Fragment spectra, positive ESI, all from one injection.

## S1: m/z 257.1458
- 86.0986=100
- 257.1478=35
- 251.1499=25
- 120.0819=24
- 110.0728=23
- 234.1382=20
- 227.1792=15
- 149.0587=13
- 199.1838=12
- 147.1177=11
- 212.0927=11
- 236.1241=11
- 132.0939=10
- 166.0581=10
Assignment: By mass alone: 120.0819 C8H10N+. Often a marker: 120.0819 (phenylalanine immonium); isomers are possible. RT 157 s.

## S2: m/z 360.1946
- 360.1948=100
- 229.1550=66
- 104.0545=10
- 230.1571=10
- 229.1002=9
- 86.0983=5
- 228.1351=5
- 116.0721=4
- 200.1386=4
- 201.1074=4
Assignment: Best ion formula, uncertain: C16H30N3O4S+. This scan alone may not settle the call. RT 162 s.
Peak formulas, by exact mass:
- m/z 228.1351 C10H18N3O3+
- m/z 229.1550 C11H21N2O3+
- m/z 360.1948 C16H30N3O4S+ (precursor)
Chance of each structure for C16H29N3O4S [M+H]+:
- Met-Pro-Ile, CCC(C)C(NC(=O)C1CCCN1C(=O)C(N)CCSC)C(=O)O (24%)
- Met-Pro-Leu, CSCCC(N)C(=O)N1CCCC1C(=O)NC(CC(C)C)C(=O)O (6%)
- not listed (70%)

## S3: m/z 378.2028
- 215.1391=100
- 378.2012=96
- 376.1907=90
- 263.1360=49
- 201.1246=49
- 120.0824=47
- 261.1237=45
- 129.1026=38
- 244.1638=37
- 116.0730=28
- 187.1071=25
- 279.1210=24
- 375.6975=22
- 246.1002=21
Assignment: By mass alone: 129.1026 C6H13N2O+. RT 164 s.

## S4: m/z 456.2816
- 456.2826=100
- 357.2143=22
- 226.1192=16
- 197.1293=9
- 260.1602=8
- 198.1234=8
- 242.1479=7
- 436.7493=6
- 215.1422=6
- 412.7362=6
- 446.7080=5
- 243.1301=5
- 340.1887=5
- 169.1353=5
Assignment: Best ion formula, uncertain: C21H38N5O6+. RT 164 s.
Peak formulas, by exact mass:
- m/z 197.1293 C10H17N2O2+
- m/z 215.1422 C13H17N3+•
- m/z 226.1192 C10H16N3O3+
- m/z 242.1479 C6H20N5O5+
- m/z 243.1301 C6H19N4O6+
- m/z 340.1887 C16H26N3O5+
- m/z 357.2143 C16H29N4O5+ (loss of C5H9NO)
- m/z 456.2826 C21H38N5O6+ (precursor)

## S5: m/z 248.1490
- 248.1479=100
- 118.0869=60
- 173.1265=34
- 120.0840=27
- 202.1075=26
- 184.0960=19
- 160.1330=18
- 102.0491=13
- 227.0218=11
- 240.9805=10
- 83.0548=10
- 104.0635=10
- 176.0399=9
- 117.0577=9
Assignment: Losses from the precursor: C2H6O to 202.1075. By mass alone: 118.0869 C5H12NO2+. RT 166 s.

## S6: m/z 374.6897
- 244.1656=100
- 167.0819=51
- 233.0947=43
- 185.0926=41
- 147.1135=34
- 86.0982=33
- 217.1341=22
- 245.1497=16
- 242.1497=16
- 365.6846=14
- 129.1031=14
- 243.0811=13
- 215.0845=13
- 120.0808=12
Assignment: By mass alone: 147.1135 C6H15N2O2+, 129.1031 C6H13N2O+, 120.0808 C8H10N+. RT 169 s.

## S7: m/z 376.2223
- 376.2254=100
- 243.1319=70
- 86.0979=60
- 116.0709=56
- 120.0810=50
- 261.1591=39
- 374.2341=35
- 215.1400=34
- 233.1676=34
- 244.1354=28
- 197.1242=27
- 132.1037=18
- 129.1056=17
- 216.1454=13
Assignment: Best ion formula, uncertain: C20H30N3O4+. RT 176 s.

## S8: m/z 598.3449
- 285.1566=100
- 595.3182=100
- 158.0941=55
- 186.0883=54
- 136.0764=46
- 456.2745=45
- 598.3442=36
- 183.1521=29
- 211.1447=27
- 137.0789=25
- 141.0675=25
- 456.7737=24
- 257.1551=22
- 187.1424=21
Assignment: By mass alone: 136.0764 C8H10NO+. Often a marker: 136.0764 (tyrosine immonium); isomers are possible. RT 178 s.

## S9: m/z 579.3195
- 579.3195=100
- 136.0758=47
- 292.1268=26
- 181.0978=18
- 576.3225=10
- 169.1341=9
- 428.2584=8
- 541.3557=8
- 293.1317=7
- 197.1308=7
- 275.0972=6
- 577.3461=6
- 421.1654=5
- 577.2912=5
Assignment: By mass alone: 169.1341 C9H17N2O+. RT 179 s.

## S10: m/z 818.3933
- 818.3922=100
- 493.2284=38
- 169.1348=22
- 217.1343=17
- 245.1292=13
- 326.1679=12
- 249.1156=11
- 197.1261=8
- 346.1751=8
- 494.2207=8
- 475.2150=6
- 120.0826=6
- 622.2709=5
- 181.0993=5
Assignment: C38H56N7O13+; most likely C38H55N7O13 as [M+H]+. No structure assigned. RT 180 s.
Peak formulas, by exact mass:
- m/z 169.1348 C9H17N2O+
- m/z 197.1261 C5H17N4O4+
- m/z 217.1343 C13H17N2O+
- m/z 245.1292 C14H17N2O2+
- m/z 249.1156 C17H15NO+•
- m/z 622.2709 C23H40N7O13+
- m/z 818.3922 C38H56N7O13+ (precursor)
Chance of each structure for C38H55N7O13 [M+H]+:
- CC(C)C(NC(=O)C1CCCN1)C(=O)NC(CCC(=O)O)C(=O)N1CCCC1C(=O)NC(Cc1ccccc1)C(=O)NC(C(=O)NC(CCC(=O)O)C(=O)O)C(C)O (in silico) (19%)
- not listed (81%)

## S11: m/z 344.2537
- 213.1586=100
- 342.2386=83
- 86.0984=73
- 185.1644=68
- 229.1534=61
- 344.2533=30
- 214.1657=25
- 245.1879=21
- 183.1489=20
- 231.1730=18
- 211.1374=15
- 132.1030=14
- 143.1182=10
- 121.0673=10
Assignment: Ion formula C17H34N3O4+; adduct and structure open. This scan alone may not settle the call. RT 180 s.

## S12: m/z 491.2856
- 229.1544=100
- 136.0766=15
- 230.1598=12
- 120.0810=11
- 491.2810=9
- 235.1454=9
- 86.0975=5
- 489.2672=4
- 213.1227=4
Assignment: Best ion formula, uncertain: C25H39N4O6+. This scan alone may not settle the call. RT 180 s.

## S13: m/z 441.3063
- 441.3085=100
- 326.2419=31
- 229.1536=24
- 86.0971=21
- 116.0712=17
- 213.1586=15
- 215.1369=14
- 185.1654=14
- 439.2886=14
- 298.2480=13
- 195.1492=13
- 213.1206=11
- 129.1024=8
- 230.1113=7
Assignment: Best ion formula, uncertain: C22H41N4O5+. This scan alone may not settle the call. RT 181 s.

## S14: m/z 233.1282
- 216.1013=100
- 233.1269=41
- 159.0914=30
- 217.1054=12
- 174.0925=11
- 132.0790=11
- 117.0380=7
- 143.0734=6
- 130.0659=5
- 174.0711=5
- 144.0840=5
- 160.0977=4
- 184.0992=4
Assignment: Ion formula C13H17N2O2+; adduct and structure open. This scan alone may not settle the call. RT 183 s.

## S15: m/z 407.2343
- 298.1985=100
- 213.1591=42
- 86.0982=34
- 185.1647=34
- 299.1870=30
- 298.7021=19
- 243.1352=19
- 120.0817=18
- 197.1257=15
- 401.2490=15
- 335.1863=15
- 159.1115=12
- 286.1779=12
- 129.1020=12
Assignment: By mass alone: 120.0817 C8H10N+. Often a marker: 120.0817 (phenylalanine immonium); isomers are possible. RT 184 s.

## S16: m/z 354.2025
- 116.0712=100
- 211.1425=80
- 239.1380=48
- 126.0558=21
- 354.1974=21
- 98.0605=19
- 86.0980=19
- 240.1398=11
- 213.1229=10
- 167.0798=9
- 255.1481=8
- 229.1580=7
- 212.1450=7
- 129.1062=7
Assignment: Best ion formula, uncertain: C17H28N3O5+. This scan alone may not settle the call. RT 185 s.

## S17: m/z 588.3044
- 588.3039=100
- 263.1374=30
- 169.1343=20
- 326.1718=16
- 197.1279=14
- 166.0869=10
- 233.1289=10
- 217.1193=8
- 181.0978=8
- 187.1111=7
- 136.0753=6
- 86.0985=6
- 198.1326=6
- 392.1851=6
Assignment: By mass alone: 169.1343 C9H17N2O+. RT 185 s.

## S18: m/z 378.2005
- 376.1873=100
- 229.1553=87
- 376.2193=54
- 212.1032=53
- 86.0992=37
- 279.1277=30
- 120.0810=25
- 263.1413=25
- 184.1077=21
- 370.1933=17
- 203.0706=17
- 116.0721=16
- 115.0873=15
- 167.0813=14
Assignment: Best ion formula, uncertain: C17H29N3NaO5+. Another ion of the same compound would help confirm this. RT 186 s.

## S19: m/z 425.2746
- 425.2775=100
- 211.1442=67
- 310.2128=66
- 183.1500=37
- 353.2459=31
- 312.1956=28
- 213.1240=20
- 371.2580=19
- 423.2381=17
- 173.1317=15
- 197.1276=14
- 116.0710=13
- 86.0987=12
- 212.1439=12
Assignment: C21H37N4O5+; most likely C21H36N4O5 as [M+H]+. No structure assigned. This scan alone may not settle the call. RT 188 s.
Peak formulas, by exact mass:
- m/z 116.0710 C5H10NO2+
- m/z 183.1500 C10H19N2O+
- m/z 211.1442 C11H19N2O2+
- m/z 212.1439 C15H18N+
- m/z 213.1240 C10H17N2O3+
- m/z 310.2128 C16H28N3O3+
- m/z 353.2459 C19H33N2O4+ (loss of C2H4N2O)
- m/z 425.2775 C21H37N4O5+ (precursor)

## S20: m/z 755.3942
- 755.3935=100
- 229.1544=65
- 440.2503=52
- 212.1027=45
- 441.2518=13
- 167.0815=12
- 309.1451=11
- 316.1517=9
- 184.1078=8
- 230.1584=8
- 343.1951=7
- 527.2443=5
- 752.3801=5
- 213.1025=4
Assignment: C33H55N8O12+; most likely C33H54N8O12 as [M+H]+. No structure assigned. RT 189 s.
Peak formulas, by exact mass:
- m/z 167.0815 C8H11N2O2+
- m/z 212.1027 C7H12N6O2+•
- m/z 213.1025 C13H13N2O+
- m/z 309.1451 C15H21N2O5+
- m/z 343.1951 C10H27N6O7+
- m/z 527.2443 C17H35N8O11+
- m/z 755.3935 C33H55N8O12+ (precursor)

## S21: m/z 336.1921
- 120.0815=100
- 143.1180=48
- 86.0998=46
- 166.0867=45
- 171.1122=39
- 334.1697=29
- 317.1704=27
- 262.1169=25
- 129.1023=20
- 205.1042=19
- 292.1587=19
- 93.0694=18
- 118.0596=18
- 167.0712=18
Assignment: Best ion formula, uncertain: C17H26N3O4+. RT 190 s.

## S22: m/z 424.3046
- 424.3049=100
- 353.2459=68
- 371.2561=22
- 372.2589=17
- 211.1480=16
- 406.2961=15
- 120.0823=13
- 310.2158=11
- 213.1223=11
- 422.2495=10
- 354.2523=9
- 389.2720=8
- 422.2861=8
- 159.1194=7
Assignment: Best ion formula, uncertain: C24H42NO5+. RT 191 s.

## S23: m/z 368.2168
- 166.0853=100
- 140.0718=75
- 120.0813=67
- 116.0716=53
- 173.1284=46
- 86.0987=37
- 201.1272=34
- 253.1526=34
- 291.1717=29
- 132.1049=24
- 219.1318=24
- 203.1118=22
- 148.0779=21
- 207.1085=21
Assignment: Ion formula C18H30N3O5+; adduct and structure open. This scan alone may not settle the call. RT 192 s.

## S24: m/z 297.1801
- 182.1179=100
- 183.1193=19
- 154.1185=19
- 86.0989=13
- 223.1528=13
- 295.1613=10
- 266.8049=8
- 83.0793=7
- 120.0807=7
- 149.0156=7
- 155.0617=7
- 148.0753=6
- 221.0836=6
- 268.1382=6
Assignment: C15H25N2O4+; most likely C15H24N2O4 as [M+H]+. No structure assigned. This scan alone may not settle the call. RT 195 s.
Peak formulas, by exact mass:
- m/z 120.0807 C8H10N+
- m/z 148.0753 C9H10NO+
- m/z 155.0617 C10H7N2+
- m/z 182.1179 C10H16NO2+

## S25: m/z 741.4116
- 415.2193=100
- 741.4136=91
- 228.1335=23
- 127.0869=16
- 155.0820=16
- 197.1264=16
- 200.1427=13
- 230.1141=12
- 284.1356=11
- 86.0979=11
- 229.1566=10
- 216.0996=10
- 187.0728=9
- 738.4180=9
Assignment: By mass alone: 155.0820 C7H11N2O2+, 127.0869 C6H11N2O+. RT 197 s.

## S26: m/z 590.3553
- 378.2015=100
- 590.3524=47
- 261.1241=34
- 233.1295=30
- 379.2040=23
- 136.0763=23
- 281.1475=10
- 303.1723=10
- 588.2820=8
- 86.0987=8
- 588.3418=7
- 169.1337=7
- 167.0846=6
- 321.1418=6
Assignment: Best ion formula, uncertain: C30H48N5O7+. RT 200 s.

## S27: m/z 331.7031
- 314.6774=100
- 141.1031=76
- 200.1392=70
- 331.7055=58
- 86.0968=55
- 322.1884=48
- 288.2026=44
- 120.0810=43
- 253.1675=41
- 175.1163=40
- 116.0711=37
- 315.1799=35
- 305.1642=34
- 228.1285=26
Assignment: Losses from the precursor: NH3 to 314.6774. By mass alone: 120.0810 C8H10N+, 116.0711 C5H10NO2+, 86.0968 C5H12N+. Often a marker: 120.0810 (phenylalanine immonium), 86.0968 (leucine or isoleucine immonium); isomers are possible. RT 202 s.

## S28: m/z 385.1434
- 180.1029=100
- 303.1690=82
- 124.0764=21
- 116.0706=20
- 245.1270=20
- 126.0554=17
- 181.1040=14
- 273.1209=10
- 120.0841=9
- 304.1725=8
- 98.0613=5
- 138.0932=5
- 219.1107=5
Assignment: Best ion formula, uncertain: C17H25N2O6S+. This scan alone may not settle the call. RT 203 s.
Peak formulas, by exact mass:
- m/z 98.0613 C5H8NO+
- m/z 116.0706 C5H10NO2+
- m/z 120.0841 C5H14NS+
- m/z 124.0764 C7H10NO+
- m/z 126.0554 C6H8NO2+
- m/z 180.1029 C10H14NO2+

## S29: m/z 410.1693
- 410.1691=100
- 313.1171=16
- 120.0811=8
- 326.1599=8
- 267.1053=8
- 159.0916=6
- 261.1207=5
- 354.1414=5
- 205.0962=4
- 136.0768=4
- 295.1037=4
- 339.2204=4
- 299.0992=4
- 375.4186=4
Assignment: C20H25N3NaO5+; most likely C20H25N3O5 as [M+Na]+. No structure assigned. Another ion of the same compound would help confirm this. RT 204 s.
Peak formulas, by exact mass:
- m/z 120.0811 C8H10N+
- m/z 136.0768 C8H10NO+
- m/z 159.0916 C10H11N2+
- m/z 205.0962 C9H14N2NaO2+
- m/z 313.1171 C15H18N2NaO4+ (loss of C5H7NO)
- m/z 410.1691 C20H25N3NaO5+ (precursor)

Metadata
Species: Mus musculus
Instrument: maXis
Preparation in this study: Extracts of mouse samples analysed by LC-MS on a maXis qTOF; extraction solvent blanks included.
Genotype: wild type
Model: STAM
Study: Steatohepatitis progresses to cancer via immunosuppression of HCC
